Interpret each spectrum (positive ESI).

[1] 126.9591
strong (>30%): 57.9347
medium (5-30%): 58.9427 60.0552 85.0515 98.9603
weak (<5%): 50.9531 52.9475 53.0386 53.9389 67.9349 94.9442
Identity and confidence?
Likely inorganic or metal-containing ion. Confidence 0.80.

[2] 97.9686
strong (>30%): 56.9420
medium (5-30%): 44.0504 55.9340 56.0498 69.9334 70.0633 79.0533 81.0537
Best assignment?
Likely inorganic or metal-containing ion. Confidence 0.80.

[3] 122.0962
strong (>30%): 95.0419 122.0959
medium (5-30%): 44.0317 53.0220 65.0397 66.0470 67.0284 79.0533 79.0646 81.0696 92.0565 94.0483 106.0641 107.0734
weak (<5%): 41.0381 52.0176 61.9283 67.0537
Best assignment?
Ion formula C8H12N+; adduct and structure open.

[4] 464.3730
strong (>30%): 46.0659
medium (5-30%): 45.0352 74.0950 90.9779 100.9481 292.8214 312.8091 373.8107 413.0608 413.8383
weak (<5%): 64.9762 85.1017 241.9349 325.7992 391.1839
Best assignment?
Best ion formula, uncertain: C28H50NO4+. Confidence 0.68.
Fragment ions: 85.1017 C6H13+; 46.0659 C2H8N+

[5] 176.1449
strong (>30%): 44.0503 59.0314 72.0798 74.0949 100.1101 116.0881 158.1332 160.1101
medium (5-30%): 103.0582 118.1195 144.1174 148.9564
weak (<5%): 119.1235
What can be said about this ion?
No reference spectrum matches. No formula scored well. Losses from the precursor: H2O to 158.1332, CH4O to 144.1174.

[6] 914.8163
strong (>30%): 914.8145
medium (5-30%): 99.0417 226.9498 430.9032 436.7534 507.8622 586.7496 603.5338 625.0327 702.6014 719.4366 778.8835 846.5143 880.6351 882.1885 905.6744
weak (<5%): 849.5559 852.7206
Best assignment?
Best ion formula, uncertain: C58H108NO6+.

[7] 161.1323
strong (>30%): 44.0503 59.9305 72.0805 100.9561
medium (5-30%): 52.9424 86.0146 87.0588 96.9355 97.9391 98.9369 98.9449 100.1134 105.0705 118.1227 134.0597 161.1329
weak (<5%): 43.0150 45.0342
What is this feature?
Best ion formula, uncertain: C12H17+. This spectrum alone may not be enough to confirm it. Much of the strong signal is not assigned to this ion.

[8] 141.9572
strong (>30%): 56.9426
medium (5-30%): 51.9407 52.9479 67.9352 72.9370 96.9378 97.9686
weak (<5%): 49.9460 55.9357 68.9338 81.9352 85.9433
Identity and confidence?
Likely inorganic or metal-containing ion. Confidence 0.80.

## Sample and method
Organism: Homo sapiens
Instrument: 6545 Q-TOF LC/MS
Data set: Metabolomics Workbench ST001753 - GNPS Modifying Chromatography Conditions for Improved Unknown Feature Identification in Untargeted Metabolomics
